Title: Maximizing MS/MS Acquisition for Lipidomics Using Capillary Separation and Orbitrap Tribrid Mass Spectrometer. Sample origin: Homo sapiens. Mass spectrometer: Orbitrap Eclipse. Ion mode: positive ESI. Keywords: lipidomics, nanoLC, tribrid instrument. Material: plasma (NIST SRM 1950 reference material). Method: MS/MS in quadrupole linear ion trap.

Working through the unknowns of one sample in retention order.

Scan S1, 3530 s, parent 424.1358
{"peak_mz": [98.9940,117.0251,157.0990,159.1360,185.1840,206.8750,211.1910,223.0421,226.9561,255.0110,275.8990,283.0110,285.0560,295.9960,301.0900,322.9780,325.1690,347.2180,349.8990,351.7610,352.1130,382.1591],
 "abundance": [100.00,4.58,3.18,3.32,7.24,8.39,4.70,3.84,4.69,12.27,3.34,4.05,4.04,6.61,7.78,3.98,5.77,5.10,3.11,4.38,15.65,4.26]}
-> Best ion formula, uncertain: C19H26N3O4S2+.
Assigned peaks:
- 98.9940 = C3HNO3+•
- 352.1130 = C16H22N3O2S2+

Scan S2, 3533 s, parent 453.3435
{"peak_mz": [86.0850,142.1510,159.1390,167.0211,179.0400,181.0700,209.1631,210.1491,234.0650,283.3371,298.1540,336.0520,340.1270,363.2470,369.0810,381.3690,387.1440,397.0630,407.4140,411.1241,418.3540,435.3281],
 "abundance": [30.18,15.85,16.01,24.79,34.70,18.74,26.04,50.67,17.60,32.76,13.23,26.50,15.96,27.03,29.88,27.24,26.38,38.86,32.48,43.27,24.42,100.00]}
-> Best ion formula, uncertain: C24H45N4O4+.

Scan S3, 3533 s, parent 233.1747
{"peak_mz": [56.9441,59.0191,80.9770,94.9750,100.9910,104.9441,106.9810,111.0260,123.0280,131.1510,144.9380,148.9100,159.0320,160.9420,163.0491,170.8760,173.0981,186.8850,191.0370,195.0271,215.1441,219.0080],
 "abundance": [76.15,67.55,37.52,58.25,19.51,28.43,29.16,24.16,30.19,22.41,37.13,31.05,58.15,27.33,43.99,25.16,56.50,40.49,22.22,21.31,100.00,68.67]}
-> No confident match or formula.

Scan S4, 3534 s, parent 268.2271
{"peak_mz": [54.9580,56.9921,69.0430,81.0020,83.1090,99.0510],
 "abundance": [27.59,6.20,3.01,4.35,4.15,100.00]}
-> Best ion formula, uncertain: C16H30NO2+. Some main peaks are unassigned, so the spectrum may be mixed.

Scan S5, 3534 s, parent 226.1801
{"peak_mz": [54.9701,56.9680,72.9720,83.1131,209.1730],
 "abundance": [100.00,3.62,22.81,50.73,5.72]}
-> Best ion formula, uncertain: C13H24NO2+. Some main peaks are unassigned, so the spectrum may be mixed.

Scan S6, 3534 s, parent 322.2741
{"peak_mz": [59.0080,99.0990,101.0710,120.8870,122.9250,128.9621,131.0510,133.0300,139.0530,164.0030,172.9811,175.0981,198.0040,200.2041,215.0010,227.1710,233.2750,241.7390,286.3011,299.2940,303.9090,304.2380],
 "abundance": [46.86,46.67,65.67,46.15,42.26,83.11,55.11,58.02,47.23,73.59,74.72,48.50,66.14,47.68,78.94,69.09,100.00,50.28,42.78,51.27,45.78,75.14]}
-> Best ion formula, uncertain: C20H36NO2+. Some main peaks are unassigned, so the spectrum may be mixed.

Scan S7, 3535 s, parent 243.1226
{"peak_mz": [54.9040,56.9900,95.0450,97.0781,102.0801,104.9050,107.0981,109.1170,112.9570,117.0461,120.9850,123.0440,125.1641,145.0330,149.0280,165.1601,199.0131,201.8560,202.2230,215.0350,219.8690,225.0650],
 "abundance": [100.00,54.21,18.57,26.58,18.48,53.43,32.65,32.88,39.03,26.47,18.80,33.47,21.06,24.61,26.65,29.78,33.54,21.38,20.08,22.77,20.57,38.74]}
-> Unassigned.

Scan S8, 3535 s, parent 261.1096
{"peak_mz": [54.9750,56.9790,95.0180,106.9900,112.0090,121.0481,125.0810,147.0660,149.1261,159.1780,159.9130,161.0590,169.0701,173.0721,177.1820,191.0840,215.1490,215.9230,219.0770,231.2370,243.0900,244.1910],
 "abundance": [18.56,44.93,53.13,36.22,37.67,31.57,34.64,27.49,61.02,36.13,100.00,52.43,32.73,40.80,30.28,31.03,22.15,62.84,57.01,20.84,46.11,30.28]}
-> Best ion formula, uncertain: C13H18NaO4+. This ion alone may not settle the call. Some main peaks are unassigned, so the spectrum may be mixed.

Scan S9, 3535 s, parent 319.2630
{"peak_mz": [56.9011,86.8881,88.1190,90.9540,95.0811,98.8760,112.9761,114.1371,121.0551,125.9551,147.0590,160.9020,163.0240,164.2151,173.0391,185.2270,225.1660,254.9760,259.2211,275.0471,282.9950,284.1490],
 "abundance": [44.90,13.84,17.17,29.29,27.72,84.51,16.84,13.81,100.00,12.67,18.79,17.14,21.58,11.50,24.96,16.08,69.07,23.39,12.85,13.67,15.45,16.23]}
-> Best ion formula, uncertain: C21H35O2+. Some main peaks are unassigned, so the spectrum may be mixed.

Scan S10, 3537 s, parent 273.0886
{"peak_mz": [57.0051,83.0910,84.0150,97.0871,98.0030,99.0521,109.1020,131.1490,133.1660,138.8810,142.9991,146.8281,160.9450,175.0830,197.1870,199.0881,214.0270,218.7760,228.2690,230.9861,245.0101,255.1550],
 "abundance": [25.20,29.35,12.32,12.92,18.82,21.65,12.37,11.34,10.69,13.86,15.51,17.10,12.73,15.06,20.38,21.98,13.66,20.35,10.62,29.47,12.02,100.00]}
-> Neutral losses: C2H2O3 to 199.0881.

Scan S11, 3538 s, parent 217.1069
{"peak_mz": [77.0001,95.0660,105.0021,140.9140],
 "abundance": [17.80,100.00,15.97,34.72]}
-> Best ion formula, uncertain: C10H17O5+. This ion alone may not settle the call. Some main peaks are unassigned, so the spectrum may be mixed.

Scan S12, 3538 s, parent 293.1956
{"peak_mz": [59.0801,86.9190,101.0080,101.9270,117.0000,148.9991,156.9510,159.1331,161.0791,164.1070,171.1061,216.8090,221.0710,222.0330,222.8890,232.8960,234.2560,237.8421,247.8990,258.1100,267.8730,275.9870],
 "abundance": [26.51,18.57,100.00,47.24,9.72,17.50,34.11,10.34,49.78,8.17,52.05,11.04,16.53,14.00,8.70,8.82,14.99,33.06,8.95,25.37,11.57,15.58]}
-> No annotation.

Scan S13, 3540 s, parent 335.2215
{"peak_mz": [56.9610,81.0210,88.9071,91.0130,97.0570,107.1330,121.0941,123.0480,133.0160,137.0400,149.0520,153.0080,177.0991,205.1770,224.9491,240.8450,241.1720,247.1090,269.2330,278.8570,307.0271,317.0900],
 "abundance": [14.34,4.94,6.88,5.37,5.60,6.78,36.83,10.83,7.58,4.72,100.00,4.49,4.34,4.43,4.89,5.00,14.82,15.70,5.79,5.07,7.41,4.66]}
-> Best ion formula, uncertain: C20H31O4+. This scan alone may not settle the call.

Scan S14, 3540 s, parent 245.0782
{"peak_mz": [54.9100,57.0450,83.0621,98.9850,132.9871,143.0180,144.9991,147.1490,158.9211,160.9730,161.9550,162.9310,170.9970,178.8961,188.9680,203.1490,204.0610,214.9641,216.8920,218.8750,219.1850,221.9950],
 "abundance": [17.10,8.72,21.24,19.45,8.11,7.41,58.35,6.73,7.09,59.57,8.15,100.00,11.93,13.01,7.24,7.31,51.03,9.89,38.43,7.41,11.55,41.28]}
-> Unknown.

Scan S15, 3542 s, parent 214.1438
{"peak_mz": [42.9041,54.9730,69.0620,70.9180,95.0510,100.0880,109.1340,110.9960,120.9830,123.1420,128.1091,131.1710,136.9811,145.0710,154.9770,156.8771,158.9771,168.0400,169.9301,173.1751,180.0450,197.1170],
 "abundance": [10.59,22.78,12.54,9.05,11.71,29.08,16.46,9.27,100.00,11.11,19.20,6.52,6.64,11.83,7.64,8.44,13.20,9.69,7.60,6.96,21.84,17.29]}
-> Best ion formula, uncertain: C11H20NO3+. Some main peaks are unassigned, so the spectrum may be mixed.

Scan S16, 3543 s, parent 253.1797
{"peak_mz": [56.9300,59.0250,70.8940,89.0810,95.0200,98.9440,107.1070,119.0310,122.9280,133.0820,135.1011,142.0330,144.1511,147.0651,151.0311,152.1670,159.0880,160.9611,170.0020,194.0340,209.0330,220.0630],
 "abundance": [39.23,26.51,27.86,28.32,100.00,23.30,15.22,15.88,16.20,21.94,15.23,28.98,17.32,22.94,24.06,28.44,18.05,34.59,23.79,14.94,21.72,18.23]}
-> Best ion formula, uncertain: C15H25O3+. Some main peaks are unassigned, so the spectrum may be mixed.

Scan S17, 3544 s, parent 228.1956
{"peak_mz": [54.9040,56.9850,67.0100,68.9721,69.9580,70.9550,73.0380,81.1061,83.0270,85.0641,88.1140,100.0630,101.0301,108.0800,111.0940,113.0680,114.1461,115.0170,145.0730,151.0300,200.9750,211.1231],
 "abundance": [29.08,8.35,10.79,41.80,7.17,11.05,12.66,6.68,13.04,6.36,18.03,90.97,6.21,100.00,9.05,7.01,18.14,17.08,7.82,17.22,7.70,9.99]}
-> Best ion formula, uncertain: C13H26NO2+. Some main peaks are unassigned, so the spectrum may be mixed.

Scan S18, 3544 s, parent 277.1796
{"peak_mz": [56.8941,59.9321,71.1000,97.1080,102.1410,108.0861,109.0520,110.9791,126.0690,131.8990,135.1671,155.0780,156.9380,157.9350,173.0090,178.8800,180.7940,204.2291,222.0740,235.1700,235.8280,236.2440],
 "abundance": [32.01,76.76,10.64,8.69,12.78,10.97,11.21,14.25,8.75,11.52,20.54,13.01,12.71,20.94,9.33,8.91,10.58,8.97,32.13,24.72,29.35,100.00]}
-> Best ion formula, uncertain: C17H25O3+. This ion alone may not settle the call. Some main peaks are unassigned, so the spectrum may be mixed.

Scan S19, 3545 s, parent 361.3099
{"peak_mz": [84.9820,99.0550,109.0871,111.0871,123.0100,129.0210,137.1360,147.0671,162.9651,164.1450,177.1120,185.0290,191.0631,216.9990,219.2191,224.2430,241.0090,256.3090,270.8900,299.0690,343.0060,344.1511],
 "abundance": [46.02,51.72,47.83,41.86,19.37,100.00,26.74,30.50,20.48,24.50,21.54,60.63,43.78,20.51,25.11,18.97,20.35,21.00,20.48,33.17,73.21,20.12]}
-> Unknown.

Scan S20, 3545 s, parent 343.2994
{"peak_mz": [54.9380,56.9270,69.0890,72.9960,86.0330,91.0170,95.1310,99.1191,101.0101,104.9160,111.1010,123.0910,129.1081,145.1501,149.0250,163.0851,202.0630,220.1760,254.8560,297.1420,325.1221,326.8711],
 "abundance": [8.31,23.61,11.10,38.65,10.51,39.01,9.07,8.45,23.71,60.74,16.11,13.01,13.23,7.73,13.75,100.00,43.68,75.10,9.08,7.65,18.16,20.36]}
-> Unassigned.

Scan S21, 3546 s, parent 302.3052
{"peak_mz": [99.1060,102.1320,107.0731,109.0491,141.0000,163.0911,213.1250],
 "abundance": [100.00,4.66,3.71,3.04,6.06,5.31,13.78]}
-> Best ion formula, uncertain: C18H40NO2+. Some main peaks are unassigned, so the spectrum may be mixed.

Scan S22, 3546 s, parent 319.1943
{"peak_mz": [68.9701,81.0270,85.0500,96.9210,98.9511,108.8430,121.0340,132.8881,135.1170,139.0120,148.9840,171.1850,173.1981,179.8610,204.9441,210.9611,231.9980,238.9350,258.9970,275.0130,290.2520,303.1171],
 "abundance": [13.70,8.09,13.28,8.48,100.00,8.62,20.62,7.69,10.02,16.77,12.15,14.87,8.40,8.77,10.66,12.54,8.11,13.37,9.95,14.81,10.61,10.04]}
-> No annotation.
